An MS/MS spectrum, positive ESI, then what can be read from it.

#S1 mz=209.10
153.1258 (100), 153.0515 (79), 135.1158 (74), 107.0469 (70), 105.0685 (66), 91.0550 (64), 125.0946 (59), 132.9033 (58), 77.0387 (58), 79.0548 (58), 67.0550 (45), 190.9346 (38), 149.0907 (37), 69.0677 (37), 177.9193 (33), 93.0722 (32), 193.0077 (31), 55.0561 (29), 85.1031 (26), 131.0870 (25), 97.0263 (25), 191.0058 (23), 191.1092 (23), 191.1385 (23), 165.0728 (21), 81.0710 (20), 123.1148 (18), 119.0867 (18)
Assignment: Reads as inorganic or metal-containing ion. A better scan would help confirm this. tR 784 s.

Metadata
Organism: Mus musculus
Instrument: ABI Sciex 5600 TripleTOF
Treatment: none (chow diet)
Material: serum
Genotype: Ahr heterozygous (Ahr+/-)
This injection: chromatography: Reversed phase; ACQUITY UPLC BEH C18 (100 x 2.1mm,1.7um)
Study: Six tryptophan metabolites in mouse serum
